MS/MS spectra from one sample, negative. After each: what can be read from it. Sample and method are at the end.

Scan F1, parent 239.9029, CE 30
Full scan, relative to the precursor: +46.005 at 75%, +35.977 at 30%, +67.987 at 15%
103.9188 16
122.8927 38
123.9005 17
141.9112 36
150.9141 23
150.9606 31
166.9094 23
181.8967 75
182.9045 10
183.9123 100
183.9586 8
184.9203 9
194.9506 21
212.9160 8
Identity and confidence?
Likely inorganic or metal-containing ion. Estimated probability 0.80. It comes off at 32.1 min.

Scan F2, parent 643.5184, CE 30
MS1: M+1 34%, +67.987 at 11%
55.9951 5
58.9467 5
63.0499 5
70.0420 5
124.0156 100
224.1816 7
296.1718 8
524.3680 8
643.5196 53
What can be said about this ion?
Tentative composition C36H72N2O5P-. It comes off at 32.1 min.

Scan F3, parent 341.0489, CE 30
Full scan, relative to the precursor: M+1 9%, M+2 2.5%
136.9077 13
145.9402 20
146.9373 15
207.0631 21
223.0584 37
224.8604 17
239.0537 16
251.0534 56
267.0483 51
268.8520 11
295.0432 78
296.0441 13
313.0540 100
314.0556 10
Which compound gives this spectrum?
Neutral losses: CO to 313.0540, CH2O2 to 295.0432, C2H2O3 to 267.0483. Ranked ion formulas (unconfirmed): C10H17N2O7S2-, score 0.23. It comes off at 32.3 min.

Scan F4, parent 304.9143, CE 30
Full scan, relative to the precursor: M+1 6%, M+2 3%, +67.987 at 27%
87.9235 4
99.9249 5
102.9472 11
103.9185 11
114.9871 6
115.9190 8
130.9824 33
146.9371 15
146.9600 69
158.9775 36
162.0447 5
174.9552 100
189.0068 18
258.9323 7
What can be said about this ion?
Likely inorganic or metal-containing ion. Estimated probability 0.80. It comes off at 32.3 min.

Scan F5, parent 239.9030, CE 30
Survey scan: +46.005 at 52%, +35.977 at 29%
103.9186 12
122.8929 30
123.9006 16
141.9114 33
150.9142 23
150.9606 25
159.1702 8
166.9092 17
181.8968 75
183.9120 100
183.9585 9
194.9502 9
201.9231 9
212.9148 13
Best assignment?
Likely inorganic or metal-containing ion. Estimated probability 0.80. It comes off at 32.3 min.

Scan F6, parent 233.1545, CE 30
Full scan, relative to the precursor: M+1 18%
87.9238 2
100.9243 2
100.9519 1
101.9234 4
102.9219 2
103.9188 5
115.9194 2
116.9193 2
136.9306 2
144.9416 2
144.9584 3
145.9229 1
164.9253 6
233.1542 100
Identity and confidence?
Likely inorganic or metal-containing ion. Estimated probability 0.80. It comes off at 32.4 min.

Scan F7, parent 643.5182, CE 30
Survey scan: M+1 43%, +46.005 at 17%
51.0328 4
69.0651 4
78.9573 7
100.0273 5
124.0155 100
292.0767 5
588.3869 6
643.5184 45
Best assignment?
Tentative composition C36H72N2O5P-. It comes off at 32.4 min.

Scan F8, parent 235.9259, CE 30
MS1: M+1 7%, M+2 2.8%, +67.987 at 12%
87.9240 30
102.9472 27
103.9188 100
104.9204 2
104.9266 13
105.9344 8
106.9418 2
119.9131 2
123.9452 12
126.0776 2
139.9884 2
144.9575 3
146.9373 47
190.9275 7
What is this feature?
Likely inorganic or metal-containing ion. Estimated probability 0.80. It comes off at 32.5 min.

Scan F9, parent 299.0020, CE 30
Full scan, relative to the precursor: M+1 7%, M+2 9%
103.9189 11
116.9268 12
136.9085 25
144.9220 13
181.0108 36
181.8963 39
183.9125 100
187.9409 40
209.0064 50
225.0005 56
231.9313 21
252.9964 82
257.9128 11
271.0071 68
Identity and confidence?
Neutral losses: CO to 271.0071, CH2O2 to 252.9964. It comes off at 32.5 min.

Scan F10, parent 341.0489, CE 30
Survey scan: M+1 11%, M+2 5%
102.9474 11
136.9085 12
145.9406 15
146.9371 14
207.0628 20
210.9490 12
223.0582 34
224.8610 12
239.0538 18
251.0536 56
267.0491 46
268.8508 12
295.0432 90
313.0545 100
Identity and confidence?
Neutral losses: CO to 313.0545, CH2O2 to 295.0432, C2H2O3 to 267.0491. Ranked ion formulas (unconfirmed): C10H17N2O7S2-, score 0.37. It comes off at 32.5 min.

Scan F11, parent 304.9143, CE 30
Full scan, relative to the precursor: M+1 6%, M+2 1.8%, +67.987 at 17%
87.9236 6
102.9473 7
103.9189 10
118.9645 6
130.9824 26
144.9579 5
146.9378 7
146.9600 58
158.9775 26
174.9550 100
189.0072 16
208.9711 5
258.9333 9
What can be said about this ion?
Likely inorganic or metal-containing ion. Estimated probability 0.80. It comes off at 32.6 min.

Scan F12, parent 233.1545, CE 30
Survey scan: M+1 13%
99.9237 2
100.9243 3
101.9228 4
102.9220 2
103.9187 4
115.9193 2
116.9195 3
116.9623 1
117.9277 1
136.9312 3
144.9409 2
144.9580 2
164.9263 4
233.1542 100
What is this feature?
Likely inorganic or metal-containing ion. Estimated probability 0.80. It comes off at 32.7 min.

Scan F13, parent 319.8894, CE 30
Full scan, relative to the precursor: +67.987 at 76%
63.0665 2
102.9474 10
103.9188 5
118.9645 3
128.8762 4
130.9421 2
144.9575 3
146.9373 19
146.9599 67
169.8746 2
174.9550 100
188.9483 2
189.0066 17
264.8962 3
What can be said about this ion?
Likely inorganic or metal-containing ion. Estimated probability 0.80. It comes off at 32.7 min.

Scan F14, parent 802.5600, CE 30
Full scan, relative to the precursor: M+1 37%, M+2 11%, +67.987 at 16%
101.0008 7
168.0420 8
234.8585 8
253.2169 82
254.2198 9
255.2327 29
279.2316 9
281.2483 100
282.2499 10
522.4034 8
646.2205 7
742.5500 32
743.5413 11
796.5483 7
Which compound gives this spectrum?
The ion is C43H81NO10P-. It comes off at 32.8 min.

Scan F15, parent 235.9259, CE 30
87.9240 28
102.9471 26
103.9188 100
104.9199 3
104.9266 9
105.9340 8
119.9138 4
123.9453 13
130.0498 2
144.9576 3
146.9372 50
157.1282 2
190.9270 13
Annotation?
Likely inorganic or metal-containing ion. Estimated probability 0.80. It comes off at 32.8 min.

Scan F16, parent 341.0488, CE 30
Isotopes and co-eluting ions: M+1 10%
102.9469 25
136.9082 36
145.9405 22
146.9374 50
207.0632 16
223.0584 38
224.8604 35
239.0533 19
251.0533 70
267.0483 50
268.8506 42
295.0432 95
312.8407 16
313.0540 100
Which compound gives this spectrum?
Neutral losses: CO to 313.0540, CH2O2 to 295.0432, C2H2O3 to 267.0483. Ranked ion formulas (unconfirmed): C10H17N2O7S2-, score 0.14. It comes off at 32.8 min.

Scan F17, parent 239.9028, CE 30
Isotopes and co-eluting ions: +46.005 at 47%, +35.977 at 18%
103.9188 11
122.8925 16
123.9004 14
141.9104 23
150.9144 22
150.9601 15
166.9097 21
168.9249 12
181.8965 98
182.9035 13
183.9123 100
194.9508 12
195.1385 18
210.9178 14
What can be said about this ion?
Likely inorganic or metal-containing ion. Estimated probability 0.80. It comes off at 32.9 min.

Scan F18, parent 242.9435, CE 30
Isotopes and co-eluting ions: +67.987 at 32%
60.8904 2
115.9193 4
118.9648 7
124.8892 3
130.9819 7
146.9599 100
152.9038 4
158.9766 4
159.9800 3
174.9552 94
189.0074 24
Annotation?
Likely inorganic or metal-containing ion. A better scan would help confirm this. Estimated probability 0.78. It comes off at 33.1 min.

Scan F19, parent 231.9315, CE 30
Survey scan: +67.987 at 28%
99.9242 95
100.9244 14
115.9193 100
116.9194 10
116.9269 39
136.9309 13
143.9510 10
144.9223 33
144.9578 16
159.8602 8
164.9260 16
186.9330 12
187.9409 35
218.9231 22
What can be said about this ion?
Likely inorganic or metal-containing ion. Estimated probability 0.80. It comes off at 33.1 min.

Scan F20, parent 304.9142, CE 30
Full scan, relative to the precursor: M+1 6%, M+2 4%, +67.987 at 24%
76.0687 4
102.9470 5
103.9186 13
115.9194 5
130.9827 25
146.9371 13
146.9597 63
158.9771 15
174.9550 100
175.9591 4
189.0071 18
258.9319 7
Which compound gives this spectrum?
Likely inorganic or metal-containing ion. Estimated probability 0.80. It comes off at 33.2 min.

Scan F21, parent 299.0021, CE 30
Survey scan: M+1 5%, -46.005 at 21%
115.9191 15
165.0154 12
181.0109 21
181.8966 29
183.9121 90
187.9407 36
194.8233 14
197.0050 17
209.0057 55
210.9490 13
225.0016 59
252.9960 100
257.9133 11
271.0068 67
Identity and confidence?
Neutral losses: CO to 271.0068, C2H2O3 to 225.0016. It comes off at 33.2 min.

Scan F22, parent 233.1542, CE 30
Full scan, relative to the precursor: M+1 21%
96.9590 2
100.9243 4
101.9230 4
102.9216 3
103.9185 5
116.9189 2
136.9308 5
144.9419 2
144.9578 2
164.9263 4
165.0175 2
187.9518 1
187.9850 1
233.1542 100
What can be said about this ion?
Likely inorganic or metal-containing ion. Estimated probability 0.80. It comes off at 33.2 min.

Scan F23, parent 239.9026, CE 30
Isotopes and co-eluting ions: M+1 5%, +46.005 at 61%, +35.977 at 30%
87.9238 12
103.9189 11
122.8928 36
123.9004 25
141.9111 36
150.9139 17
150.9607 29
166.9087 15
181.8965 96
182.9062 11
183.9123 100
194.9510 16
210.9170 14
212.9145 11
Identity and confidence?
Likely inorganic or metal-containing ion. Estimated probability 0.80. It comes off at 33.2 min.

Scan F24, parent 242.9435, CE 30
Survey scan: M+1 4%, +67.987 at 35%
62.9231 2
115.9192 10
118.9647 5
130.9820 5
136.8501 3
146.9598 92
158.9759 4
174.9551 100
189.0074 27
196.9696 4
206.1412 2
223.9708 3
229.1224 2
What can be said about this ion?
Likely inorganic or metal-containing ion. A better scan would help confirm this. Estimated probability 0.78. It comes off at 33.3 min.

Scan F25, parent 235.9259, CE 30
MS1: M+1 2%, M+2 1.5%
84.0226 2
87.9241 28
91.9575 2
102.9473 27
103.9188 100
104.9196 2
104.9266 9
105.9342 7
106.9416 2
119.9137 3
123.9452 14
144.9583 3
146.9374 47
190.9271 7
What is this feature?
Likely inorganic or metal-containing ion. Estimated probability 0.80. It comes off at 33.4 min.

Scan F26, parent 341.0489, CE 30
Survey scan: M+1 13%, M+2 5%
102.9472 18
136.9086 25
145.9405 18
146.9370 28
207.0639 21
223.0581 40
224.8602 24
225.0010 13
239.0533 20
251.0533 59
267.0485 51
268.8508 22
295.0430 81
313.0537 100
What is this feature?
Neutral losses: CO to 313.0537, C2H2O3 to 267.0485. Ranked ion formulas (unconfirmed): C10H17N2O7S2-, score 0.16. It comes off at 33.4 min.

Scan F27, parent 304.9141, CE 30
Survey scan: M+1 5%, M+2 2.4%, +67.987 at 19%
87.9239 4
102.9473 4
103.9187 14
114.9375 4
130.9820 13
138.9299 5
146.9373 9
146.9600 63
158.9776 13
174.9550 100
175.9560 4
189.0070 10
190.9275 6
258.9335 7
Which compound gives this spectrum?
Likely inorganic or metal-containing ion. Estimated probability 0.80. It comes off at 33.5 min.

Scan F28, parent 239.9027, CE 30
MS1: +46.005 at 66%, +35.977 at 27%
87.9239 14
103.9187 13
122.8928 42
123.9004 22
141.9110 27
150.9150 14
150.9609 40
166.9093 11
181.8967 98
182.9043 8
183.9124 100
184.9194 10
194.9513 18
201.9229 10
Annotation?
Likely inorganic or metal-containing ion. Estimated probability 0.80. It comes off at 33.5 min.

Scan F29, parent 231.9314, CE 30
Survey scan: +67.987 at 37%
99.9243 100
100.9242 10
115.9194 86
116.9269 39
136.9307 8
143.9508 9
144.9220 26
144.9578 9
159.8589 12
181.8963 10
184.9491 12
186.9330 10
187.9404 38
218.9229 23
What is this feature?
Likely inorganic or metal-containing ion. Estimated probability 0.80. It comes off at 33.6 min.

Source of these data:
Study organism: Reticulitermes speratus
Acquired on: Q Exactive
Sample: organism: Reticulitermes speratus; sex: male; isolate: PKMC_MT552; tissue: Primary king midgut content
Repository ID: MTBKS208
